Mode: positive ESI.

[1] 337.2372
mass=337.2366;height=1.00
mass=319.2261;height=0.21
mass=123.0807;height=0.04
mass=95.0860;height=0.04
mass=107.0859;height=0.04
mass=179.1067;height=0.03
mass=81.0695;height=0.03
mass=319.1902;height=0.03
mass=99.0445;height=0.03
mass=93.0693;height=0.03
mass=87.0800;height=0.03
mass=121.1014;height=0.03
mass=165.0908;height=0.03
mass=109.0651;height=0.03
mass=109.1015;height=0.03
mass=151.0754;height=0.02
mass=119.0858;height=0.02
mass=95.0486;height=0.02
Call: Ion C20H33O4+, likely [M+H]+ of C20H32O4; structure open. Estimated probability 0.85. tR 455 s.
Peaks: 81.0695: C6H9+; 87.0800: C5H11O+; 93.0693: C7H9+; 95.0486: C6H7O+; 95.0860: C7H11+; 99.0445: C5H7O2+; 107.0859: C8H11+; 109.0651: C7H9O+; 109.1015: C8H13+; 119.0858: C9H11+; 151.0754: C9H11O2+; 165.0908: C10H13O2+; 179.1067: C11H15O2+; 337.2366: C20H33O4+ precursor
Chance of each structure for C20H32O4 [M+H]+: 0.16 PGB1, CCCCCC(O)C=CC1=C(CCCCCCC(=O)O)C(=O)CC1; 0.04 Bicyclo Prostaglandin E1, CCCCC1C(=O)CCC2C(CCCCCCC(=O)O)C(=O)CC12; 0.80 something else

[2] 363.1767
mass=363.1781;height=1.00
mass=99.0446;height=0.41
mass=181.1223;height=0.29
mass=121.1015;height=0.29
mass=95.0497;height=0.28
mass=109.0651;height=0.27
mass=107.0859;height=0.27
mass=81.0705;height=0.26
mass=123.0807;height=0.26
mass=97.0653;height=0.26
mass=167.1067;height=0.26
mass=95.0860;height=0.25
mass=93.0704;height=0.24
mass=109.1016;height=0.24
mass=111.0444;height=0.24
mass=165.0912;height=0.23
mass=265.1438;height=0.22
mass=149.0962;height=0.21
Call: Tentative composition C18H28NaO6+. Another ion of the same compound would help confirm this. Estimated probability 0.74. tR 459 s.
Peaks: 81.0705: C6H9+; 93.0704: C7H9+; 95.0497: C6H7O+; 95.0860: C7H11+; 97.0653: C6H9O+; 99.0446: C5H7O2+; 107.0859: C8H11+; 109.0651: C7H9O+; 109.1016: C8H13+; 111.0444: C6H7O2+; 165.0912: C10H13O2+; 167.1067: C10H15O2+; 181.1223: C11H17O2+; 265.1438: C15H21O4+ (loss of C3H7NaO2); 363.1781: C18H28NaO6+ precursor

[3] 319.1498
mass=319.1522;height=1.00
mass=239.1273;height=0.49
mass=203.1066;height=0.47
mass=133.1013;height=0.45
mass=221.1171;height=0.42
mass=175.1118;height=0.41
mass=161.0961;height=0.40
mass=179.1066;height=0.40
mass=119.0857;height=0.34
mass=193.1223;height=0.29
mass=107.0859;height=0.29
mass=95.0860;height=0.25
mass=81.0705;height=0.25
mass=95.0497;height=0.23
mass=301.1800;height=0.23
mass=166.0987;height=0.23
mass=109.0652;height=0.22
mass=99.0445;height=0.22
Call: Tentative composition C16H24NaO5+. Estimated probability 0.63. tR 460 s.
Peaks: 81.0705: C6H9+; 95.0497: C6H7O+; 95.0860: C7H11+; 99.0445: C5H7O2+; 107.0859: C8H11+; 109.0652: C7H9O+; 119.0857: C9H11+; 161.0961: C11H13O+; 166.0987: C10H14O2+•; 175.1118: C12H15O+; 179.1066: C11H15O2+; 193.1223: C12H17O2+; 203.1066: C13H15O2+; 221.1171: C13H17O3+ (loss of C3H7NaO2); 239.1273: C13H19O4+ (loss of C3H5NaO); 319.1522: C16H24NaO5+ precursor

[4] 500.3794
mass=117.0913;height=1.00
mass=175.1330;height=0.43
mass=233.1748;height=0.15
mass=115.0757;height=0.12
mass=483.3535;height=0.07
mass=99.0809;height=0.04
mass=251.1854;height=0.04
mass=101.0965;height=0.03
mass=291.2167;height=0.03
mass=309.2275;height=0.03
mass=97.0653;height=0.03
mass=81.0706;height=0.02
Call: Likely PPG (8), CC(O)COC(C)COC(C)COC(C)COC(C)COC(C)COC(C)COC(C)CO (C24H50O9, [M+NH4]+). Estimated probability 0.77. tR 460 s.
Peaks: 99.0809: C6H11O+; 115.0757: C6H11O2+; 117.0913: C6H13O2+; 175.1330: C9H19O3+; 233.1748: C12H25O4+; 483.3535: C24H51O9+ (loss of NH3)
Chance of each structure for C24H50O9 [M+NH4]+: 0.77 PPG (8), CC(O)COC(C)COC(C)COC(C)COC(C)COC(C)COC(C)COC(C)CO; 0.05 OCCCOCCCOCCCOCCCOCCCOCCCOCCCOCCCO; 0.04 CC(O)COC(C)COC(C)COC(C)COCC(C)OCC(C)OCC(C)OCC(C)O; 0.14 something else

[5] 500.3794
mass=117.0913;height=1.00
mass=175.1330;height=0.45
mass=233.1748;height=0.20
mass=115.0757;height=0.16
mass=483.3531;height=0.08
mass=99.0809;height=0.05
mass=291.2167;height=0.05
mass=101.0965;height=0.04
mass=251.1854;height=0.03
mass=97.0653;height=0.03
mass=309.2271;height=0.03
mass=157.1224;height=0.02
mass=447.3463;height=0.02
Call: Likely PPG (8), CC(O)COC(C)COC(C)COC(C)COC(C)COC(C)COC(C)COC(C)CO (C24H50O9, [M+NH4]+). Class: Organooxygen compounds. Estimated probability 0.77. tR 466 s.
Peaks: 99.0809: C6H11O+; 101.0965: C6H13O+; 115.0757: C6H11O2+; 117.0913: C6H13O2+; 175.1330: C9H19O3+; 233.1748: C12H25O4+; 483.3531: C24H51O9+ (loss of NH3)
Chance of each structure for C24H50O9 [M+NH4]+: 0.77 PPG (8), CC(O)COC(C)COC(C)COC(C)COC(C)COC(C)COC(C)COC(C)CO; 0.05 OCCCOCCCOCCCOCCCOCCCOCCCOCCCOCCCO; 0.04 CC(O)COC(C)COC(C)COC(C)COCC(C)OCC(C)OCC(C)OCC(C)O; 0.14 something else

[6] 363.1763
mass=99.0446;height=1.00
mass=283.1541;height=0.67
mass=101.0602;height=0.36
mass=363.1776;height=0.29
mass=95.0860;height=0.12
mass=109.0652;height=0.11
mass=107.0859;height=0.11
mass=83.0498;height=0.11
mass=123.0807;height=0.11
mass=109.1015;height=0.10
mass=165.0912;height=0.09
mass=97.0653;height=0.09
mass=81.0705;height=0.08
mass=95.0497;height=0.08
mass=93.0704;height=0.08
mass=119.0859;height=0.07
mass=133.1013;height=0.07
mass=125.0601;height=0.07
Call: Tentative composition C18H28NaO6+. Another ion of the same compound would help confirm this. Estimated probability 0.73. tR 467 s.
Peaks: 81.0705: C6H9+; 83.0498: C5H7O+; 93.0704: C7H9+; 95.0497: C6H7O+; 95.0860: C7H11+; 97.0653: C6H9O+; 99.0446: C5H7O2+; 101.0602: C5H9O2+; 107.0859: C8H11+; 109.0652: C7H9O+; 109.1015: C8H13+; 119.0859: C9H11+; 125.0601: C7H9O2+; 165.0912: C10H13O2+; 283.1541: C15H23O5+ (loss of C3H5NaO); 363.1776: C18H28NaO6+ precursor

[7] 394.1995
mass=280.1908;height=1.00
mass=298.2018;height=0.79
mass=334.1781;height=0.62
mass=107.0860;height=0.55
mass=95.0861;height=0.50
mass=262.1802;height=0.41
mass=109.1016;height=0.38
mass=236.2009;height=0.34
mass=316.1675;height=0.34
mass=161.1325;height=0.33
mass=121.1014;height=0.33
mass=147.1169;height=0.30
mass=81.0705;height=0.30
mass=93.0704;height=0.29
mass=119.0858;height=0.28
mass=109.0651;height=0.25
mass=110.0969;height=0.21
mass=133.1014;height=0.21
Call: Mass differences fit C2H4O2 to 334.1781. By mass alone: 161.1325 C12H17+, 147.1169 C11H15+, 119.0858 C9H11+, 110.0969 C7H12N+, 109.1016 C8H13+, 109.0651 C7H9O+, 107.0860 C8H11+, 95.0861 C7H11+, 93.0704 C7H9+, 81.0705 C6H9+. No formula scored well. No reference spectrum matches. tR 467 s.

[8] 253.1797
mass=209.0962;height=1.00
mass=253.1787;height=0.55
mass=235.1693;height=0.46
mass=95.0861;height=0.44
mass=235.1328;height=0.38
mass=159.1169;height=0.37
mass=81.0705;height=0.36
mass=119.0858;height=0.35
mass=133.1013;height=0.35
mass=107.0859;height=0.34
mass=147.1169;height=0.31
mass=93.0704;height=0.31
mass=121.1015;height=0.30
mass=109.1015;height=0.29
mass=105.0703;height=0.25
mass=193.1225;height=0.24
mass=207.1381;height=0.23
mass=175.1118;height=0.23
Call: Mass differences fit H2O to 235.1693, C2H6O to 207.1381. By mass alone: 147.1169 C11H15+, 119.0858 C9H11+, 109.1015 C8H13+, 107.0859 C8H11+, 105.0703 C8H9+, 95.0861 C7H11+, 93.0704 C7H9+, 81.0705 C6H9+. No formula scored well. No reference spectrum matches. tR 468 s.

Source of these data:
Species named by the depositors: Lingulodinium
Acquired on: Q Exactive
Run details: method: positive mode; setting: coastal pier, red tide bloom; material: sea spray aerosol (PPL extracted)
Title: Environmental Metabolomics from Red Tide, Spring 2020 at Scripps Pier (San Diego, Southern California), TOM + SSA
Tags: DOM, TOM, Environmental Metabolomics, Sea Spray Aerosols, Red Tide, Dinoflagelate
